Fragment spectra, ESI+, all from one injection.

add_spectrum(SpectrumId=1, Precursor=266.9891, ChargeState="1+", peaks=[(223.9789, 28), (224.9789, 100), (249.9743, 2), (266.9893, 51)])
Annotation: Likely inorganic or metal-containing ion. Estimated probability 0.80. RT = 86.8 min

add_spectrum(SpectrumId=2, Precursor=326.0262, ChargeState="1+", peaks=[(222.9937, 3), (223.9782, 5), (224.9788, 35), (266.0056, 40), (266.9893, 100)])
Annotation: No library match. Tentative formulas, best first: C12H12N3O4S2+ (96% of fragment height). Losses from the precursor: C2H4O2 to 266.0056. RT = 87.0 min

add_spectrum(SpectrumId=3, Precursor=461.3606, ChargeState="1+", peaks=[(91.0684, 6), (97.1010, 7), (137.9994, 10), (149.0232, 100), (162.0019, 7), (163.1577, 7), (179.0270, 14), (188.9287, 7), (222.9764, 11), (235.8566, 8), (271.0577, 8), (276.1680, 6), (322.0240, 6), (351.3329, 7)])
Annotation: Best ion formula, uncertain: C29H49O4+. The call may need more than this one scan. Estimated probability 0.62. RT = 87.3 min.
Peaks:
m/z 97.1010 C7H13+
m/z 149.0232 C8H5O3+
Candidates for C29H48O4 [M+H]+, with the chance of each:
8% 1-O-decyl 2-O-undecyl benzene-1,2-dicarboxylate, CCCCCCCCCCCOC(=O)c1ccccc1C(=O)OCCCCCCCCCC
3% 2-henicosoxycarbonylbenzoic acid, CCCCCCCCCCCCCCCCCCCCCOC(=O)c1ccccc1C(=O)O
89% other

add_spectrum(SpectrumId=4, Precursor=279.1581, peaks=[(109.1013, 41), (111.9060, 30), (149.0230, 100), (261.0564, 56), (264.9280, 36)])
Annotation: Ion C16H23O4+, likely [M+H]+ of C16H22O4; structure open. Estimated probability 0.77. RT = 87.4 min.
Peaks:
m/z 109.1013 C8H13+ (C8H10O4 lost)
m/z 149.0230 C8H5O3+ (C8H18O lost)
Candidates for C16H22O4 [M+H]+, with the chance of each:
34% Dibutyl phthalate, CCCCOC(=O)c1ccccc1C(=O)OCCCC
4% Octyl hydrogen phthalate, CCCCCCCCOC(=O)c1ccccc1C(=O)O
4% Diisobutyl phthalate, CC(C)COC(=O)c1ccccc1C(=O)OCC(C)C
58% other

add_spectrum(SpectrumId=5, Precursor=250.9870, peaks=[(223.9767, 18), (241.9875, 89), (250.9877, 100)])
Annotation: Likely inorganic or metal-containing ion. Estimated probability 0.80. RT = 87.8 min

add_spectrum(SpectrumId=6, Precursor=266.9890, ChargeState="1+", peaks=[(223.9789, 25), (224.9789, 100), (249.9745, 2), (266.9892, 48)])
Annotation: Likely inorganic or metal-containing ion. Estimated probability 0.80. RT = 87.9 min

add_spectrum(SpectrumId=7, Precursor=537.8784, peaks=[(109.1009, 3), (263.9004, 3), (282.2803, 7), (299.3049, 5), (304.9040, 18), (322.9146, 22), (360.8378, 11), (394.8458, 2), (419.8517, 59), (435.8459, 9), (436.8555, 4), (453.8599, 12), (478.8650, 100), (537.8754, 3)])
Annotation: Likely inorganic or metal-containing ion. Estimated probability 0.80. RT = 88.0 min

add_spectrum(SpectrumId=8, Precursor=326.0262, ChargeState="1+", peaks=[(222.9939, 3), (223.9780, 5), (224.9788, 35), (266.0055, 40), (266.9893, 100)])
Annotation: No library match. Tentative formulas, best first: C12H12N3O4S2+ (92% of fragment height). Losses from the precursor: C2H4O2 to 266.0055. RT = 88.0 min

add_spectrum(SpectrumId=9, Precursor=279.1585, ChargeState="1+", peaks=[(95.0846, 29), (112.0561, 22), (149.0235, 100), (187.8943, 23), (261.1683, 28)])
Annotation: Ion C16H23O4+, likely [M+H]+ of C16H22O4; structure open. Estimated probability 0.87. RT = 88.4 min.
Peaks:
m/z 95.0846 C7H11+ (C9H12O4 lost)
m/z 149.0235 C8H5O3+ (C8H18O lost)
Candidates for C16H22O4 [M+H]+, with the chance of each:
30% Dibutyl phthalate, CCCCOC(=O)c1ccccc1C(=O)OCCCC
4% Octyl hydrogen phthalate, CCCCCCCCOC(=O)c1ccccc1C(=O)O
4% Diisobutyl phthalate, CC(C)COC(=O)c1ccccc1C(=O)OCC(C)C
62% other

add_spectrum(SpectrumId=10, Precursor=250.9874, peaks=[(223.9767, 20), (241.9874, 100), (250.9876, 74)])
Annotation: Likely inorganic or metal-containing ion. Estimated probability 0.80. RT = 88.8 min

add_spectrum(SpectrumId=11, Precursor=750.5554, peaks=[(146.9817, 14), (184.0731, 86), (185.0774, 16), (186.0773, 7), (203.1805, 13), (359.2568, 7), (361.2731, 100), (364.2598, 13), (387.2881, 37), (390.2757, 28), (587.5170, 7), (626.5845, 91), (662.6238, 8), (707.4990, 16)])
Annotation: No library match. No formula scored well. RT = 88.9 min

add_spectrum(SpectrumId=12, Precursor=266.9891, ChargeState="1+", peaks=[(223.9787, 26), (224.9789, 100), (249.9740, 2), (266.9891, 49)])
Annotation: Likely inorganic or metal-containing ion. Estimated probability 0.80. RT = 88.9 min

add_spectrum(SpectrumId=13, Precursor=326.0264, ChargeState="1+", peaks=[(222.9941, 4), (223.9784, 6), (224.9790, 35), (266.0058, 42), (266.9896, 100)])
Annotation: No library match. Tentative formulas, best first: C12H12N3O4S2+ (95% of fragment height); C9H13NO10P+ (94% of fragment height). Losses from the precursor: C2H4O2 to 266.0058. RT = 89.1 min

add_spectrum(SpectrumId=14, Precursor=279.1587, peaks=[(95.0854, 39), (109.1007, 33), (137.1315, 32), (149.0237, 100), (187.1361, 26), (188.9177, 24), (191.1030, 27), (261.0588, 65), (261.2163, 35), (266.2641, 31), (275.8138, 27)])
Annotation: Ion C16H23O4+, likely [M+H]+ of C16H22O4; structure open. RT = 89.5 min

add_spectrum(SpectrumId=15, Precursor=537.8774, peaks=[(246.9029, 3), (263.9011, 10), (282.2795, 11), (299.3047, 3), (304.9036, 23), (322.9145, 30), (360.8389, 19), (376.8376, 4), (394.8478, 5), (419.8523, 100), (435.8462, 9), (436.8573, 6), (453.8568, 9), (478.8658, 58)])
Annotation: Likely inorganic or metal-containing ion. Estimated probability 0.80. RT = 89.8 min

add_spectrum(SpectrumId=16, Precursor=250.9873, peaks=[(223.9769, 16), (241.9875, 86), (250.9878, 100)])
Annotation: Likely inorganic or metal-containing ion. This scan alone may not settle the call. Estimated probability 0.78. RT = 89.9 min

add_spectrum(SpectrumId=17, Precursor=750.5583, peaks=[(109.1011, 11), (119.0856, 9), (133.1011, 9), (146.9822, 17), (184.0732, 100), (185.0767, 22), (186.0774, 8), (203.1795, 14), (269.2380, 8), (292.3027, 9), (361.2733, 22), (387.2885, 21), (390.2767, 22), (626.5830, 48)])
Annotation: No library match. No formula scored well. Small ions: 133.1011 C10H13+, 119.0856 C9H11+, 109.1011 C8H13+. RT = 89.9 min

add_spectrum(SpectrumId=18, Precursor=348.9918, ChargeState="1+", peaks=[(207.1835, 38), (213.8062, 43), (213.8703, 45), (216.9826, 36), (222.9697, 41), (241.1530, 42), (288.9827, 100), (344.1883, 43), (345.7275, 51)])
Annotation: Likely inorganic or metal-containing ion. Estimated probability 0.65. RT = 89.9 min

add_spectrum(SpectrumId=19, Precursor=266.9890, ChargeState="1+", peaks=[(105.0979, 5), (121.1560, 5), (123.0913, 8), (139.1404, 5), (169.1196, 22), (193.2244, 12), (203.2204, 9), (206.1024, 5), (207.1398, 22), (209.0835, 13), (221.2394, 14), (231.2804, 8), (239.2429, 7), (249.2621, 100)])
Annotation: Likely inorganic or metal-containing ion. This scan alone may not settle the call. Estimated probability 0.78. RT = 90.0 min

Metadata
Species: Papio anubis
Acquired on: LTQ Orbitrap Velos (Thermo Scientific)
Study design: Study of how moderate maternal nutrient restriction causing intrauterine growth restriction affects fetal baboon cardiac tissue. Lipidomics of fetal heart tissue was done, with fetuses from control-fed or 70% diet-restricted mothers.
Preparation in this study: Lipid extraction from fetal left ventricle tissue; nanoACQUITY UPLC HSS T3 reverse-phase column, positive ESI, LTQ Orbitrap Velos, m/z 200-2000.
Material: fetal cardiac tissue
Data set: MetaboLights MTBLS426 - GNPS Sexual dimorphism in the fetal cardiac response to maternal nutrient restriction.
Keywords: Papio anubis
